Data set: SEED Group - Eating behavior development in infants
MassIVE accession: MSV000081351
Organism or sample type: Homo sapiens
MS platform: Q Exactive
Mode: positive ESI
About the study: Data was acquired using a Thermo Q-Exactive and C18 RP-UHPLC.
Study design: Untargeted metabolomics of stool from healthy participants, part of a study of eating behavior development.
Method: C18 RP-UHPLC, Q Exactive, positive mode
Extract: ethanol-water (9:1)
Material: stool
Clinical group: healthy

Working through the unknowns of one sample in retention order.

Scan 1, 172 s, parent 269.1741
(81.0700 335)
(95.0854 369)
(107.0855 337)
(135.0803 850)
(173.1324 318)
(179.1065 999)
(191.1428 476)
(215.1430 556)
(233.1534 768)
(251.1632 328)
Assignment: Neutral losses: H2O to 251.1632, 2 H2O to 233.1534, 3 H2O to 215.1430. Fragments with one fitting formula: 107.0855 C8H11+, 95.0854 C7H11+, 81.0700 C6H9+.

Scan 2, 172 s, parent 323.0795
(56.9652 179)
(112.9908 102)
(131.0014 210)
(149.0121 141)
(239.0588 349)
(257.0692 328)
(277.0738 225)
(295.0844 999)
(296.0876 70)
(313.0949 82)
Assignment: Likely calcium adduct ion: CaC14H19O6+.

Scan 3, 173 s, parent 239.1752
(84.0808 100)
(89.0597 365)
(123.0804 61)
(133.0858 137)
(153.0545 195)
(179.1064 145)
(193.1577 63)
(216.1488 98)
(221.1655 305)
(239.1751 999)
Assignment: Tentative composition C13H23N2O2+.
Fragment ions: m/z 239.1751 C13H23N2O2+ precursor; m/z 221.1655 C13H21N2O+ (loss of H2O); m/z 179.1064 C11H15O2+ (loss of C2H8N2); m/z 123.0804 C8H11O+; m/z 84.0808 C5H10N+

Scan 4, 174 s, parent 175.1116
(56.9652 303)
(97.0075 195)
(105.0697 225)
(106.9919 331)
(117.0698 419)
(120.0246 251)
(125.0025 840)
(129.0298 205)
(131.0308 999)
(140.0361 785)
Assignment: Tentative composition C12H15O+. May be an in-source fragment. Some main peaks are unassigned, so the spectrum may be mixed.

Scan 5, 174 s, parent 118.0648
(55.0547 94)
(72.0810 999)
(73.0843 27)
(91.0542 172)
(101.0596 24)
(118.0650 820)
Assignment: The ion is C8H8N+.

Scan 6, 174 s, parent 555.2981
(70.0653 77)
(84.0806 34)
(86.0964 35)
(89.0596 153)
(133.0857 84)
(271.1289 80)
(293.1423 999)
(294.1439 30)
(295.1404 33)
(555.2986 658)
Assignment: Tentative composition C23H48NaO13+. This ion alone may not settle the call. Some main peaks are unassigned, so the spectrum may be mixed.

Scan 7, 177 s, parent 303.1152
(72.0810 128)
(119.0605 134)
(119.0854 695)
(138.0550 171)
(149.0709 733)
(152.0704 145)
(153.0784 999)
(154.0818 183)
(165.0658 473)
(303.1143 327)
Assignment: Tentative composition C16H19N2O2S+.
Fragment ions: m/z 303.1143 C16H19N2O2S+ precursor; m/z 165.0658 C8H9N2O2+; m/z 153.0784 C8H11NO2+•; m/z 152.0704 C8H10NO2+; m/z 149.0709 C8H9N2O+; m/z 138.0550 C7H8NO2+; m/z 119.0854 C9H11+; m/z 119.0605 C7H7N2+; m/z 72.0810 C4H10N+
Possible structures for C16H18N2O2S [M+H]+ (probability): CC(C)(C)c1ccc(CNc2ccc3oc(=O)[nH]c3c2)s1: 0.13; something else: 0.87

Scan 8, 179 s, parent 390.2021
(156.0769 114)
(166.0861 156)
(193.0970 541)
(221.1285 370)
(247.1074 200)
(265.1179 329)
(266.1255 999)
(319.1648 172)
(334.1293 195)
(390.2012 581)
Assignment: Tentative composition C20H28N3O5+. This ion alone may not settle the call.
Fragment ions: m/z 390.2012 C20H28N3O5+ precursor; m/z 319.1648 C17H23N2O4+ (loss of C3H5NO); m/z 266.1255 C13H18N2O4+•; m/z 265.1179 C13H17N2O4+; m/z 247.1074 C13H15N2O3+; m/z 221.1285 C12H17N2O2+; m/z 193.0970 C10H13N2O2+; m/z 166.0861 C9H12NO2+; m/z 156.0769 C6H10N3O2+
